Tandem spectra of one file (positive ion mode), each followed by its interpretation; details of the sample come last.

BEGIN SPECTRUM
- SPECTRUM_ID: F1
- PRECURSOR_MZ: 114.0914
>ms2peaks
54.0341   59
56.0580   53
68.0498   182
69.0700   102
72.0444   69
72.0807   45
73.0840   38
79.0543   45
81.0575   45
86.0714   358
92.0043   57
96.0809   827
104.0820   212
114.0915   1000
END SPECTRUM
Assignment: C6H12NO+; most likely C6H11NO as [M+H]+. No structure assigned. The spectrum may be mixed. RT = 9.8 min Collision energy 53.
Peak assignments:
  54.0341 = C3H4N+ (C3H8O lost)
  68.0498 = C4H6N+ (C2H6O lost)
  69.0700 = C5H9+ (CH3NO lost)
  72.0444 = C3H6NO+ (C3H6 lost)
  72.0807 = C4H10N+ (C2H2O lost)
  79.0543 = C6H7+ (H2O + NH3 lost)
  96.0809 = C6H10N+ (H2O lost)
  114.0915 = precursor
Structure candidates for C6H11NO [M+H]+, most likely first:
  Caprolactam, OC1=NCCCCC1: 0.25
  Cyclohexanone oxime, ON=C1CCCCC1: 0.04
  other: 0.71

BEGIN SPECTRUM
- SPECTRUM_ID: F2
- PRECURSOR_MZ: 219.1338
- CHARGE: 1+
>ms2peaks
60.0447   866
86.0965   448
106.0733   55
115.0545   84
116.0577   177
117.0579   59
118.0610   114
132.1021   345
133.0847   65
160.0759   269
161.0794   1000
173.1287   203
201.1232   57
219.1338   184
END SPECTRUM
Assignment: The ion is C9H19N2O4+. Likely class: Carboxylic acids and derivatives. RT = 9.7 min Collision energy 53.
Peak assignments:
  60.0447 = C2H6NO+
  86.0965 = C5H12N+
  132.1021 = C6H14NO2+ (C3H5NO2 lost)
  173.1287 = C8H17N2O2+ (CH2O2 lost)
  201.1232 = C9H17N2O3+ (H2O lost)
  219.1338 = precursor

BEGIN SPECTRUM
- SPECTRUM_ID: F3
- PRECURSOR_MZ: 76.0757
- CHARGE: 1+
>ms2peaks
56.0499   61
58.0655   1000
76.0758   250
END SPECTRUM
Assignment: Likely N-Methylethanolamine, CNCCO (C3H9NO, [M+H]+). Likely class: Organonitrogen compounds. RT = 9.7 min Collision energy 53.
Peak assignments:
  58.0655 = C3H8N+ (H2O lost)
  76.0758 = precursor
Structure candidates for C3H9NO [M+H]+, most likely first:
  N-Methylethanolamine, CNCCO: 0.74
  Trimethylamine N-oxide, C[N+](C)(C)[O-]: 0.04
  other: 0.22

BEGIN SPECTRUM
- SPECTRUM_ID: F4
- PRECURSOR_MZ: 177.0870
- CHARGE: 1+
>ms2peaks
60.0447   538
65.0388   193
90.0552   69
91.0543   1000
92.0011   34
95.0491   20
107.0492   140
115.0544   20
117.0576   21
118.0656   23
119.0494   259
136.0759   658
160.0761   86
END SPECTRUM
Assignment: The ion is C6H13N2O4+. May be an in-source fragment. Much of the strong signal is not assigned to this ion. RT = 9.9 min Collision energy 53.

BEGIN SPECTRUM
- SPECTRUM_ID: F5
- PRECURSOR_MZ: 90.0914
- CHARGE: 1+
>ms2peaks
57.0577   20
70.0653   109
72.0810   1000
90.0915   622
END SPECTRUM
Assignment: Likely Dimethylethanolamine, CN(C)CCO (C4H11NO, [M+H]+). Likely class: Organonitrogen compounds. RT = 9.8 min Collision energy 53.
Peak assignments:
  72.0810 = C4H10N+ (H2O lost)
  90.0915 = precursor
Structure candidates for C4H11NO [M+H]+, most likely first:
  Dimethylethanolamine, CN(C)CCO: 0.77
  other: 0.23

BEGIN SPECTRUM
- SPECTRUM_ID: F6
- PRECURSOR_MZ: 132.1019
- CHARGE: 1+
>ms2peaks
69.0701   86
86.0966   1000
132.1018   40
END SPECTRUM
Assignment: [M+H]+ of C6H13NO2; a weak lead is Isoleucine, CCC(C)C(N)C(=O)O or something close to it. Likely class: Carboxylic acids and derivatives. RT = 10.0 min Collision energy 53.
Peak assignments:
  69.0701 = C5H9+ (CH5NO2 lost)
  86.0966 = C5H12N+ (CH2O2 lost)
  132.1018 = precursor
Structure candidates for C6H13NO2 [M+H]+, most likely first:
  Isoleucine, CCC(C)C(N)C(=O)O: 0.26
  Leucine, CC(C)CC(N)C(=O)O: 0.09
  Norleucine, CCCCC(N)C(=O)O: 0.03
  other: 0.62

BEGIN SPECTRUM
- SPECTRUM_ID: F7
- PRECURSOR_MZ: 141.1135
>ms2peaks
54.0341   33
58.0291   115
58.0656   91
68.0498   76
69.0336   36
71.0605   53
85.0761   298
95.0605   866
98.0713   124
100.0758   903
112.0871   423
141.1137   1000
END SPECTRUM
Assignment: The ion is C6H13N4+. Likely class: Diazinanes. RT = 9.9 min Collision energy 53.
Peak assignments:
  58.0656 = C3H8N+ (C3H5N3 lost)
  68.0498 = C4H6N+ (C2H7N3 lost)
  71.0605 = C3H7N2+ (C3H6N2 lost)
  85.0761 = C4H9N2+ (C2H4N2 lost)
  95.0605 = C5H7N2+ (CH6N2 lost)
  98.0713 = C4H8N3+ (C2H5N lost)
  112.0871 = C5H10N3+ (CH3N lost)
  141.1137 = precursor

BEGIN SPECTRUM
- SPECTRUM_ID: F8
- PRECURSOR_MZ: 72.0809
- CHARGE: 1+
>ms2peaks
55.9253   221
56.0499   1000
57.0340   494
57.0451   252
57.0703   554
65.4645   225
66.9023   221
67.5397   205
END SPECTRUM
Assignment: C4H10N+; most likely C4H9N as [M+H]+. No structure assigned. Much of the strong signal is not assigned to this ion. RT = 9.8 min Collision energy 53.

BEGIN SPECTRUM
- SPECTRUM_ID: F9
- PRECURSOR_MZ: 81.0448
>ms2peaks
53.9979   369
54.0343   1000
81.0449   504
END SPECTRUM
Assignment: C4H5N2+; most likely C4H4N2 as [M+H]+. No structure assigned. RT = 9.9 min Collision energy 53.
Peak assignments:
  54.0343 = C3H4N+ (HCN lost)
  81.0449 = precursor
Structure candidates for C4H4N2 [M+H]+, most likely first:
  Pyrimidine, c1cncnc1: 0.30
  Pyrazine, c1cnccn1: 0.14
  Pyridazine, c1ccnnc1: 0.07
  other: 0.49

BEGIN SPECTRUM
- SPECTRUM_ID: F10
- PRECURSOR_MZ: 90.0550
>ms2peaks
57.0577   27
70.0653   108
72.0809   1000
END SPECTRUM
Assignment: The ion is C3H8NO2+. Much of the strong signal is not assigned to this ion. The spectrum may be mixed. RT = 9.8 min Collision energy 53.

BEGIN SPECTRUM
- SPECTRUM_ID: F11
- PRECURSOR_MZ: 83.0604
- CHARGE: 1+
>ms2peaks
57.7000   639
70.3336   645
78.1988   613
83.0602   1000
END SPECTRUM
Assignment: The ion is C4H7N2+. This scan alone may not settle the call. Much of the strong signal is not assigned to this ion. RT = 10.0 min Collision energy 53.

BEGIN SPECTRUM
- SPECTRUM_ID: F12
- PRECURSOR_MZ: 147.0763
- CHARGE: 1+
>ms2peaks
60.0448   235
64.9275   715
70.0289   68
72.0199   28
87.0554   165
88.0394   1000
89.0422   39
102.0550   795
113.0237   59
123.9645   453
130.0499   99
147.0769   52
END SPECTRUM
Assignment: [M+H]+ of C5H10N2O3; best candidate, uncertain: Asparagine methyl ester, COC(=O)C(N)CC(N)=O. Likely class: Carboxylic acids and derivatives. RT = 9.7 min Collision energy 53.
Peak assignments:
  60.0448 = C2H6NO+ (C3H5NO2 lost)
  70.0289 = C3H4NO+ (C2H7NO2 lost)
  87.0554 = C3H7N2O+ (C2H4O2 lost)
  88.0394 = C3H6NO2+ (C2H5NO lost)
  102.0550 = C4H8NO2+ (CH3NO lost)
  130.0499 = C5H8NO3+ (NH3 lost)
  147.0769 = precursor
Structure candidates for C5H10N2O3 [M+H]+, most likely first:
  Asparagine methyl ester, COC(=O)C(N)CC(N)=O: 0.61
  other: 0.39

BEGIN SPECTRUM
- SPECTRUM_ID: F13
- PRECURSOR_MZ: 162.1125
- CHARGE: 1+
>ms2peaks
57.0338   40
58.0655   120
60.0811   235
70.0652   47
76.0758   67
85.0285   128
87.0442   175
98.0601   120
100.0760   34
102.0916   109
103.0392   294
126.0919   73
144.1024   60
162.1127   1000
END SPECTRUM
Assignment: The ion is C7H16NO3+. Likely class: Organonitrogen compounds. This scan alone may not settle the call. RT = 9.8 min Collision energy 53.
Peak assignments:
  57.0338 = C3H5O+
  58.0655 = C3H8N+
  60.0811 = C3H10N+
  70.0652 = C4H8N+ (C3H8O3 lost)
  76.0758 = C3H10NO+ (C4H6O2 lost)
  85.0285 = C4H5O2+ (C3H11NO lost)
  87.0442 = C4H7O2+ (C3H9NO lost)
  98.0601 = C5H8NO+ (C2H8O2 lost)
  100.0760 = C5H10NO+ (C2H6O2 lost)
  102.0916 = C5H12NO+ (C2H4O2 lost)
  103.0392 = C4H7O3+ (C3H9N lost)
  126.0919 = C7H12NO+ (2 H2O lost)
  144.1024 = C7H14NO2+ (H2O lost)
  162.1127 = precursor

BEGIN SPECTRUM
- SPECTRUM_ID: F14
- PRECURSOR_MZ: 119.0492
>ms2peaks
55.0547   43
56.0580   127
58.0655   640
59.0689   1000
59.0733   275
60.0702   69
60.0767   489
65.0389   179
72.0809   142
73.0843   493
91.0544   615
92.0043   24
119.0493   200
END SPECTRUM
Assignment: The ion is C8H7O+. This scan alone may not settle the call. The spectrum may be mixed. RT = 9.9 min Collision energy 53.

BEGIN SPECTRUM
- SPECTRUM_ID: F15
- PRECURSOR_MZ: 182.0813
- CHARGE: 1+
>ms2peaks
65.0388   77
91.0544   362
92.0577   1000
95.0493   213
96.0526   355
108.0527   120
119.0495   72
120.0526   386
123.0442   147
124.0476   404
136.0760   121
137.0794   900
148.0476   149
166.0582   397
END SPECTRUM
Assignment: The ion is C9H12NO3+. Much of the strong signal is not assigned to this ion. RT = 9.9 min Collision energy 53.

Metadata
Source: Mus musculus
MS platform: Thermo Q Exactive Orbitrap
Study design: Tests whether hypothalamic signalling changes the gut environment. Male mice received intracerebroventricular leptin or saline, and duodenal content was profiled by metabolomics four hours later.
Material: duodenum intestinal content
Treatment: intracerebroventricular leptin
Dose: 3 µg per mouse
Time: 4 h after injection
Run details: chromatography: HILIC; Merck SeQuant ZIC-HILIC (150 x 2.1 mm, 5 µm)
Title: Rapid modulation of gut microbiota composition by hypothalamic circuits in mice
